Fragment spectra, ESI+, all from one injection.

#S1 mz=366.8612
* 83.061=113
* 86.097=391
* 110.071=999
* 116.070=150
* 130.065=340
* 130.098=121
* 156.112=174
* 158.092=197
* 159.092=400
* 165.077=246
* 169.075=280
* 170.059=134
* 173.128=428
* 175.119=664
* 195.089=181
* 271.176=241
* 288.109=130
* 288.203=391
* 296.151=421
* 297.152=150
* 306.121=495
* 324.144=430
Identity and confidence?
Small ions: 159.092 C10H11N2+, 158.092 C6H12N3O2+, 156.112 C7H14N3O+, 130.065 C9H8N+, 116.070 C5H10NO2+, 110.071 C5H8N3+, 86.097 C5H12N+. Formula: undetermined. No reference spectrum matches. RT 217 s.

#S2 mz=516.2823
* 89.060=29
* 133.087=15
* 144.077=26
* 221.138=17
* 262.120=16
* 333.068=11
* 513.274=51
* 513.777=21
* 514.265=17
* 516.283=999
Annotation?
Small ions: 144.077 C5H10N3O2+, 89.060 C4H9O2+. Formula: undetermined. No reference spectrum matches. RT 266 s.

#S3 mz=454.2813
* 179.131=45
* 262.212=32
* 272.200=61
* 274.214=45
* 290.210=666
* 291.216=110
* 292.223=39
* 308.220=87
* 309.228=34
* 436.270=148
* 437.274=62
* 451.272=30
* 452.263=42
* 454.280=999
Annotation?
Likely formula C24H39NO7 ([M+H]+, ion C24H40NO7+). RT 268 s.
Assigned peaks: 272.200 = C18H26NO+; 290.210 = C18H28NO2+; 436.270 = C24H38NO6+; 454.280 = C24H40NO7+ precursor

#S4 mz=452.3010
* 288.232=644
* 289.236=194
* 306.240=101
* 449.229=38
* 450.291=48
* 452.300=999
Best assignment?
Formula candidates: C25H42NO6+ (79% of fragment height). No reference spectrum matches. RT 302 s.

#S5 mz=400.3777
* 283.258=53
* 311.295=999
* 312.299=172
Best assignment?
Best ion formula, uncertain: C24H50NO3+. RT 497 s.
Assigned peaks: 311.295 = C20H39O2+
Ranked candidates for C24H50NO3 [M]+: 0.45 2-hydroxyethyl-dimethyl-(2-octadecanoyloxyethyl)azanium, CCCCCCCCCCCCCCCCCC(=O)OCC[N+](C)(C)CCO; 0.55 not listed

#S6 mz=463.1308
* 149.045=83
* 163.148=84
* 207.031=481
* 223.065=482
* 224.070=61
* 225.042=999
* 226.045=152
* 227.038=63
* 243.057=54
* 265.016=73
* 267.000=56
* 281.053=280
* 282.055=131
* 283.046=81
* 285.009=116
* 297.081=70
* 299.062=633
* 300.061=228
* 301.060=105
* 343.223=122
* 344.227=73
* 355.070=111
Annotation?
Small ions: 163.148 C12H19+. Formula: undetermined. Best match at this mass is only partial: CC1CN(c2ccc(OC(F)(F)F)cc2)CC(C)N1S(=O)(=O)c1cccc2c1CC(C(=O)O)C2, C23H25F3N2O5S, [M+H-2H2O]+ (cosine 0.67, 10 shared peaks). RT 499 s.

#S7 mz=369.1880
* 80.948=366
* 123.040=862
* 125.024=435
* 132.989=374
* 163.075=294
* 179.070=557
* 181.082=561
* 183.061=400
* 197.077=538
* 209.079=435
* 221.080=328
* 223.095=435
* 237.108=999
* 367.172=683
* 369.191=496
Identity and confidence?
Best ion formula, uncertain: C17H30NaO7+. This scan alone may not settle the call. RT 750 s.

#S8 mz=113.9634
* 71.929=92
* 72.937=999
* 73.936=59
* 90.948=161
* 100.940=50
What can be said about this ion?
Likely inorganic or metal-containing ion. RT 805 s.

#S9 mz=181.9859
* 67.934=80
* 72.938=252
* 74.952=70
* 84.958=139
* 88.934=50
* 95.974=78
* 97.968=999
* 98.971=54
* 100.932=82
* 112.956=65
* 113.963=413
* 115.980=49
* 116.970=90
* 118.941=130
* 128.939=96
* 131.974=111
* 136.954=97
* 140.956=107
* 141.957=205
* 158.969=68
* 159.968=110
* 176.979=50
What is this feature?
Likely inorganic or metal-containing ion. RT 819 s.

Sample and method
Species: Homo sapiens
Mass spectrometer: maXis
Preparation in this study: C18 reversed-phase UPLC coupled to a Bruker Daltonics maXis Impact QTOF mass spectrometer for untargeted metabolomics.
Method: C18 RP-UPLC, Bruker maXis Impact
Title: ONR Fecal match - ONR Plasma match
Accession: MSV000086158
